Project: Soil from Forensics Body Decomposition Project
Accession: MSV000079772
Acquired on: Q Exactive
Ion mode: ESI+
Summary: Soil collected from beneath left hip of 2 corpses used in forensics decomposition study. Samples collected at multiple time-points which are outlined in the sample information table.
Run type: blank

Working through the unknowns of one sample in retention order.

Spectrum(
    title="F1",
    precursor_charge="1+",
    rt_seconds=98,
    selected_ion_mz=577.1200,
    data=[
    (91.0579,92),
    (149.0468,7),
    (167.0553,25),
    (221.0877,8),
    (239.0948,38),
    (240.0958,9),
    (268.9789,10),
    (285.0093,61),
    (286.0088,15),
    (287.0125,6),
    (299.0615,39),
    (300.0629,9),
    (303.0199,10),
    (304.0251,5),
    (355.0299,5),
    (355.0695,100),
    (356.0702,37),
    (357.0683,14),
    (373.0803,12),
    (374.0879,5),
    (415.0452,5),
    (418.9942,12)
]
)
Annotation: Likely siloxane background ion.

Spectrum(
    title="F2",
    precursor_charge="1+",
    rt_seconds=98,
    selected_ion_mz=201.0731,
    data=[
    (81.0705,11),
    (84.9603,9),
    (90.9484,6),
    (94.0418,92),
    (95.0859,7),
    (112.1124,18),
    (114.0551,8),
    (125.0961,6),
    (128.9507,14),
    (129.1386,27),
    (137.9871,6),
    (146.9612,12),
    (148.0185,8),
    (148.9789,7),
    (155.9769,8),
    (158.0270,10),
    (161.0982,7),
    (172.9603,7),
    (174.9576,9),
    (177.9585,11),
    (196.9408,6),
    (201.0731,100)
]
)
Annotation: Unassigned.

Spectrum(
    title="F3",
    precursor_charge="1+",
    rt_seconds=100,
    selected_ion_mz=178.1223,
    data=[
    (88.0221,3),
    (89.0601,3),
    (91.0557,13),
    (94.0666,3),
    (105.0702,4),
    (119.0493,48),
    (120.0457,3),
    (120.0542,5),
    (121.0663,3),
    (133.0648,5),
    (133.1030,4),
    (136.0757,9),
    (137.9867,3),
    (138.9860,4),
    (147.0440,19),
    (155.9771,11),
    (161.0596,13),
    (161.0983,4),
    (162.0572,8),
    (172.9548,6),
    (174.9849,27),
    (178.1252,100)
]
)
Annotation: Losses from the precursor: C3H6 to 136.0757, C2H7N to 133.0648, C3H9N to 119.0493. Fragments with one fitting formula: 105.0702 C8H9+.

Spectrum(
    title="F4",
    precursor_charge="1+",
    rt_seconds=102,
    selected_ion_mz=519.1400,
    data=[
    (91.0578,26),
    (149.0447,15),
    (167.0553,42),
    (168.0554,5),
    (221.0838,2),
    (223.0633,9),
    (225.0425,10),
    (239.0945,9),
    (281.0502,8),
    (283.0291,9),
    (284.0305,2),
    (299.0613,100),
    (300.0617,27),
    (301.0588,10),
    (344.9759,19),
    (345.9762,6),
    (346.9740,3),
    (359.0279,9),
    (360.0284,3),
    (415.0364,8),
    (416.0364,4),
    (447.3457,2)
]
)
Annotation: Likely siloxane background ion.

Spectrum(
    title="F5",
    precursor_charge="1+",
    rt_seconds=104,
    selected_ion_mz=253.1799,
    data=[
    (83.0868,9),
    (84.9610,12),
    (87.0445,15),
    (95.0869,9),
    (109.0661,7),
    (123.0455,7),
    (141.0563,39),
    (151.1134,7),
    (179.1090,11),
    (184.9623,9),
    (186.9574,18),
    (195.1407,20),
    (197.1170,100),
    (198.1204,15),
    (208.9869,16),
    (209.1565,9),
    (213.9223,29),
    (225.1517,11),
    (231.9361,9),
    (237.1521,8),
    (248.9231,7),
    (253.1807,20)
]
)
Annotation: The ion is C15H25O3+.

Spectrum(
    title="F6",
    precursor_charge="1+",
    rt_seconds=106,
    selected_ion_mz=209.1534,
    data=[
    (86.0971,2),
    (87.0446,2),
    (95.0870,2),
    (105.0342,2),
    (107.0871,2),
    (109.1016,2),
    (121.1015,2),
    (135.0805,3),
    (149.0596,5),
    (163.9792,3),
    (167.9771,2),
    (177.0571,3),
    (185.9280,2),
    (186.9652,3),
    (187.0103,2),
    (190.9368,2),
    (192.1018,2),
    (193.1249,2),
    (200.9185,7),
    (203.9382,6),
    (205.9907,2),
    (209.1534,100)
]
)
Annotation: Fragments with one fitting formula: 121.1015 C9H13+, 109.1016 C8H13+, 87.0446 C4H7O2+, 86.0971 C5H12N+. Possible markers: 86.0971 (leucine or isoleucine immonium).

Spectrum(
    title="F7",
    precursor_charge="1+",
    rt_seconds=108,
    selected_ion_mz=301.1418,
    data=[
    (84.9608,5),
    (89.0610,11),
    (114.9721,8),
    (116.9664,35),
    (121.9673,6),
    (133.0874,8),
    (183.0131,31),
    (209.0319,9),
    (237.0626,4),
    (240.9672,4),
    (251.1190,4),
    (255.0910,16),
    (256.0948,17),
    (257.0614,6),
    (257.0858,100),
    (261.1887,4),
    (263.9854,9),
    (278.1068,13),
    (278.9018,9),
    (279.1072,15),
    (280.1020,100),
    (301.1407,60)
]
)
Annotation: Best ion formula, uncertain: C16H22NaO4+. This ion alone may not settle the call. Much of the strong signal is not assigned to this ion.

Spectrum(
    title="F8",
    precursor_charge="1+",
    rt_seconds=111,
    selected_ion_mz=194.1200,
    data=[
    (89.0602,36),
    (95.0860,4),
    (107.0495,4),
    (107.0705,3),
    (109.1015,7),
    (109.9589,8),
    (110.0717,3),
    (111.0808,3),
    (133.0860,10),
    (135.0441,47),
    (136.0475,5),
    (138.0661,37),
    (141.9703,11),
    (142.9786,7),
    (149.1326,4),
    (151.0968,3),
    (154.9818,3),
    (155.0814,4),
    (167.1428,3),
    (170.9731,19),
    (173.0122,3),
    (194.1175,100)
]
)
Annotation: The ion is C11H16NO2+.

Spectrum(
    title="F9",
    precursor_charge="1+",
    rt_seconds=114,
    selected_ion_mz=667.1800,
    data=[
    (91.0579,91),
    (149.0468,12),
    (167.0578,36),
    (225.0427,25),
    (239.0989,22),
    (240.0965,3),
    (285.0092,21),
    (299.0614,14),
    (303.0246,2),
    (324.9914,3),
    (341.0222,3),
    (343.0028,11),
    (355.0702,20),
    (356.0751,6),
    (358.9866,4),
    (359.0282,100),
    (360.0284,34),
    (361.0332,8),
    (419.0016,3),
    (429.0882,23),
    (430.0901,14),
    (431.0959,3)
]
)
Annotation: Likely siloxane background ion.

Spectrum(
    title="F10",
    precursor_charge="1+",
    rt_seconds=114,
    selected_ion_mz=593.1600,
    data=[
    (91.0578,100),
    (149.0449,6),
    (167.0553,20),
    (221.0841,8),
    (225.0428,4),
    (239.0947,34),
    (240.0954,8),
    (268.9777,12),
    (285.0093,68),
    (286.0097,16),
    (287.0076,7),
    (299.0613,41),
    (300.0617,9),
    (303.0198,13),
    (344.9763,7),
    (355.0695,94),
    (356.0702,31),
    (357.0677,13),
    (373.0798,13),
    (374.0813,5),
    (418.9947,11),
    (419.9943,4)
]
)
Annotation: Likely siloxane background ion.

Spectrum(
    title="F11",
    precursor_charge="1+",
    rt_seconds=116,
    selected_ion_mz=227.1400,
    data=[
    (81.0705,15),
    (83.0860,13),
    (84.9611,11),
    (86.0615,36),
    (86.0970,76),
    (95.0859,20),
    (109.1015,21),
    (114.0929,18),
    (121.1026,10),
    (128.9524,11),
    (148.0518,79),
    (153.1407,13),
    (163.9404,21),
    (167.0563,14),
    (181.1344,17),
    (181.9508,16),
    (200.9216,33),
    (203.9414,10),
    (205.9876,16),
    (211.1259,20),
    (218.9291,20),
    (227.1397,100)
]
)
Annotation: Best ion formula, uncertain: C11H19N2O3+. This scan alone may not settle the call.

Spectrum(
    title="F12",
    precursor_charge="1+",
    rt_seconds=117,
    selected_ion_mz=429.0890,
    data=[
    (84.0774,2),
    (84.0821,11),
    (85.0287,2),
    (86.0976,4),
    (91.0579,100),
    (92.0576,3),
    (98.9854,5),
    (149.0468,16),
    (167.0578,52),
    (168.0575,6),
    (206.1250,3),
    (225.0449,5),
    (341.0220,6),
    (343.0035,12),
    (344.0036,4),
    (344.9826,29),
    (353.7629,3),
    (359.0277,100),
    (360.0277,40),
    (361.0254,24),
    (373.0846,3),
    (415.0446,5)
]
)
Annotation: Likely siloxane background ion.

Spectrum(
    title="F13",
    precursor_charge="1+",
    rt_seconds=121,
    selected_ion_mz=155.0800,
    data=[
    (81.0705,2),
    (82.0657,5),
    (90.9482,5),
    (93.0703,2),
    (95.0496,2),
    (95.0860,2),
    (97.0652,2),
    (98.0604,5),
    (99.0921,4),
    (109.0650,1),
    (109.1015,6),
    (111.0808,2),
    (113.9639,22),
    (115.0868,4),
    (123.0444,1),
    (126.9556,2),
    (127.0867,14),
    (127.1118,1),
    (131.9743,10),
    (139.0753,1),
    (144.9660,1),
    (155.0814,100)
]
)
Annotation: Fragments with one fitting formula: 115.0868 C5H11N2O+, 111.0808 C7H11O+, 99.0921 C5H11N2+, 98.0604 C5H8NO+, 97.0652 C6H9O+.

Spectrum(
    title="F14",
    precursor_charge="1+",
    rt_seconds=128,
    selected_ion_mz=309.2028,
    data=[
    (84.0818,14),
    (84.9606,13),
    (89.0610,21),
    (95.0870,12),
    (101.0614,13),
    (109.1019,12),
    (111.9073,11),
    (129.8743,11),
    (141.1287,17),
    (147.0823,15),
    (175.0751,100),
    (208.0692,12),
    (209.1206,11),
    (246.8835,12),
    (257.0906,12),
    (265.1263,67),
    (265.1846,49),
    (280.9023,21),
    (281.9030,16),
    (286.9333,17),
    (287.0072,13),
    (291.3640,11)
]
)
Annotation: Fragments with one fitting formula: 109.1019 C8H13+, 84.0818 C5H10N+.

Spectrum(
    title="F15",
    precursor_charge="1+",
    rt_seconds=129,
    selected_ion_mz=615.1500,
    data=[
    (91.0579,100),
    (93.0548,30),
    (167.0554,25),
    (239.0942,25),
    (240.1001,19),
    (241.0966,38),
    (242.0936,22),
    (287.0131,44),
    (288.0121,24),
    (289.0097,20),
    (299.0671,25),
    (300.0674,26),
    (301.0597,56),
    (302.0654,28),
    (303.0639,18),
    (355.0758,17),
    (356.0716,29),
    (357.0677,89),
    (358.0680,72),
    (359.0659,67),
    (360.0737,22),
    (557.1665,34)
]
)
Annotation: Fragments with one fitting formula: 93.0548 C3H9O3+.

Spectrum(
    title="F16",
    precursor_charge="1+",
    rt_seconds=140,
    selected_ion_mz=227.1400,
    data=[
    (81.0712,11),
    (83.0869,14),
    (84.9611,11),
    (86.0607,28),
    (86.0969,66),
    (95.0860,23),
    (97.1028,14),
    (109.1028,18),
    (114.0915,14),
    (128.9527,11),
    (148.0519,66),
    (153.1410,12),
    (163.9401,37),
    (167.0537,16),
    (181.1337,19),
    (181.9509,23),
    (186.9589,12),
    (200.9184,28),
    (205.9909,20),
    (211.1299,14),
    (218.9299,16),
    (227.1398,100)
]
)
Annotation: Best ion formula, uncertain: C11H19N2O3+.

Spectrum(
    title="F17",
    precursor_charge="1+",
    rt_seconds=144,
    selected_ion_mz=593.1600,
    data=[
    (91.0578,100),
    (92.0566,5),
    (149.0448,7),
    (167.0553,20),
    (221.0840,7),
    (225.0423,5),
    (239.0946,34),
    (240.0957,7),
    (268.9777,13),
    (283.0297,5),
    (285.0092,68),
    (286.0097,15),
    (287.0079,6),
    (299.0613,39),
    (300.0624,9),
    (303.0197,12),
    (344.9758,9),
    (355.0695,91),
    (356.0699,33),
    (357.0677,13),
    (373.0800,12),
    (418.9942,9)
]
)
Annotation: Likely siloxane background ion.

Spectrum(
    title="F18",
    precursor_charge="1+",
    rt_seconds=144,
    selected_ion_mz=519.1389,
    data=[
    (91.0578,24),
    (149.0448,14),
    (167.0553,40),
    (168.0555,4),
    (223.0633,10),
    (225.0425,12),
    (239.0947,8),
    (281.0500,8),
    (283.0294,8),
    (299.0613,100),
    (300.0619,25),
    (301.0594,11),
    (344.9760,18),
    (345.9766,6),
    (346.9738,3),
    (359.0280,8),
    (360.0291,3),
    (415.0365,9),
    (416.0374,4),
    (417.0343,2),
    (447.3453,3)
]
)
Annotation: Likely siloxane background ion.

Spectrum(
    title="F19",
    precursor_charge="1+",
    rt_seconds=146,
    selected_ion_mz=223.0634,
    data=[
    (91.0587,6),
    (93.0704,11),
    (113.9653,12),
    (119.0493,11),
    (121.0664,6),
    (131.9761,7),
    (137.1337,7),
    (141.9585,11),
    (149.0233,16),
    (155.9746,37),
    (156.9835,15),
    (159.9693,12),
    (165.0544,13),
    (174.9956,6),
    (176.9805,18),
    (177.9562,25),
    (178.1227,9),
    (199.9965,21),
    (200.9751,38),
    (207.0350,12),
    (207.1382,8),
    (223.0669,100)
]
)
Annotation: Fragments with one fitting formula: 93.0704 C7H9+.

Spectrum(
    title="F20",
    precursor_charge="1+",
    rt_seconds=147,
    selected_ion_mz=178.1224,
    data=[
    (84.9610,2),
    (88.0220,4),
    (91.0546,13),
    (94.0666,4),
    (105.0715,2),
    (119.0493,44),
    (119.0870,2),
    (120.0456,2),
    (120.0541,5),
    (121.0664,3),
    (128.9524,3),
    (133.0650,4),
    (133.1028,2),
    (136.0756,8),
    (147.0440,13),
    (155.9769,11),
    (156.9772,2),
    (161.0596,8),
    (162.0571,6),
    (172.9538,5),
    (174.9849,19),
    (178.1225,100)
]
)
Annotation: The ion is C11H16NO+.

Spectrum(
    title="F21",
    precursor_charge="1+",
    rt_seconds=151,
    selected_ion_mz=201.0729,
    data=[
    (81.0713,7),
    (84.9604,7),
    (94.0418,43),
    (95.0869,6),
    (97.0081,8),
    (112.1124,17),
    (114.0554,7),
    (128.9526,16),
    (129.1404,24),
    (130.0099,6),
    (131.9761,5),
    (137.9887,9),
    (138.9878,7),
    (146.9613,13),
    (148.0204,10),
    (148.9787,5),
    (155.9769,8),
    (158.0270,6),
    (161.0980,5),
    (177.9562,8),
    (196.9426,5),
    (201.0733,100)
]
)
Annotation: Unassigned.

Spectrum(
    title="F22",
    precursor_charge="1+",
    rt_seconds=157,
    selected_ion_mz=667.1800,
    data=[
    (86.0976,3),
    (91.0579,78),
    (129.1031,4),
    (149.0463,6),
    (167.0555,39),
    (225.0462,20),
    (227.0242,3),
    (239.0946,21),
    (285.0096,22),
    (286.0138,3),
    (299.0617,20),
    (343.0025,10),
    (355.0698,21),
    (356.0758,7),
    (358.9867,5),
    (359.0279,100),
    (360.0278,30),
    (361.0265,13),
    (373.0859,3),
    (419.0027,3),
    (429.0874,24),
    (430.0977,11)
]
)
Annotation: Likely siloxane background ion.
